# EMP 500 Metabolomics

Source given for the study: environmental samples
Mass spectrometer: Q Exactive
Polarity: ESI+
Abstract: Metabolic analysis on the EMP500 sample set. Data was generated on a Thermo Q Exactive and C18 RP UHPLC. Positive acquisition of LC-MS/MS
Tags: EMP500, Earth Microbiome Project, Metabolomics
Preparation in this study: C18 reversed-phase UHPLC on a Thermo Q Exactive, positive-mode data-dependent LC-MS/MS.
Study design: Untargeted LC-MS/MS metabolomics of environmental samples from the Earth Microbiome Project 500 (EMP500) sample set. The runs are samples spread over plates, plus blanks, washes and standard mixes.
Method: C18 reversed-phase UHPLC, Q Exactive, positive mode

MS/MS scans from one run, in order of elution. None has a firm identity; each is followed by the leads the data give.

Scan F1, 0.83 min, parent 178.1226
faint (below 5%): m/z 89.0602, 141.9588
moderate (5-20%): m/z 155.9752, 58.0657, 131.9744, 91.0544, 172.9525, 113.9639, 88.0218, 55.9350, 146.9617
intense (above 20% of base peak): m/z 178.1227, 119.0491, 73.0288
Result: Losses from the precursor: C3H9N to 119.0491. Assigned ions: 119.0491 C8H7O+, 91.0544 C7H7+, 58.0657 C3H8N+. Best ion formula, uncertain: C11H16NO+.

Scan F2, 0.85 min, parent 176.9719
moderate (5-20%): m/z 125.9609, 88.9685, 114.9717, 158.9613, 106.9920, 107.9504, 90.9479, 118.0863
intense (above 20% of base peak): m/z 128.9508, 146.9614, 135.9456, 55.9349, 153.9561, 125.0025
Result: Reads as inorganic or metal-containing ion. (p = 0.80)

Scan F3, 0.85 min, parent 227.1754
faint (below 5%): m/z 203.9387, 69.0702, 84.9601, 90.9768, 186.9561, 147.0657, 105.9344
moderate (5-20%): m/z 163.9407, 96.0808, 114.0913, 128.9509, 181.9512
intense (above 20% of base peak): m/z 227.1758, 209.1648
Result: Losses from the precursor: H2O to 209.1648. Peaks explained: 209.1648 C12H21N2O+, 114.0913 C6H12NO+, 96.0808 C6H10N+, 69.0702 C5H9+. Best ion formula, uncertain: C12H23N2O2+.

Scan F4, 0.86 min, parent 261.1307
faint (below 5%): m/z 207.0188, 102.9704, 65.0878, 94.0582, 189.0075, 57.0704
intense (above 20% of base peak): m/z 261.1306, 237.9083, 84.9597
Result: Reads as inorganic or metal-containing ion. (p = 0.80)

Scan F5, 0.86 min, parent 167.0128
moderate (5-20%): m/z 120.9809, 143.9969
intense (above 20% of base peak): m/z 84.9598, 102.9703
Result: Reads as inorganic or metal-containing ion. (p = 0.80)

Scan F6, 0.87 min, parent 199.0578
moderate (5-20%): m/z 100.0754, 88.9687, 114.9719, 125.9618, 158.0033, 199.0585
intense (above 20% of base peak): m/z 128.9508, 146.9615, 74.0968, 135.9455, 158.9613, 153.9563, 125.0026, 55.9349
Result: The ion is C7H12NaO5+. Another ion of the same compound would help confirm this. Much of the strong signal is not assigned to this ion.

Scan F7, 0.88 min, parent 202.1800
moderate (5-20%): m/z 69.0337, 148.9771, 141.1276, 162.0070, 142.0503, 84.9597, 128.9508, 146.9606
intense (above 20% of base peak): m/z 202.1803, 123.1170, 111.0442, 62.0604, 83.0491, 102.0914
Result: Fragments: 141.1276 C9H17O+, 123.1170 C9H15+, 102.0914 C5H12NO+, 83.0491 C5H7O+, 69.0337 C4H5O+, 62.0604 C2H8NO+. [M+H]+ of C11H23NO2; a weak lead is 4-Hydroxy-1-(2-hydroxyethyl)-2,2,6,6-tetramethylpiperidine, CC1(C)CC(O)CC(C)(C)N1CCO or something close to it. (p = 0.60).
Possible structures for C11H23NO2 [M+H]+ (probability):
4-Hydroxy-1-(2-hydroxyethyl)-2,2,6,6-tetramethylpiperidine, CC1(C)CC(O)CC(C)(C)N1CCO 0.25
something else 0.75

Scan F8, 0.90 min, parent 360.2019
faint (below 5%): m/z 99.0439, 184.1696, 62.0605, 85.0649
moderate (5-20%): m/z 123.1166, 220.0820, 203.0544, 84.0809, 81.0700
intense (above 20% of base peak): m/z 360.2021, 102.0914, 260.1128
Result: Likely formula C17H29NO7 ([M+H]+, ion C17H30NO7+). This scan alone may not settle the call. (p = 0.85).
Possible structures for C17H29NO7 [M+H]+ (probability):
CC1(C)CC(OC(=O)CC(CC(=O)O)C(=O)O)CC(C)(C)N1CCO (in silico) 0.11
something else 0.89
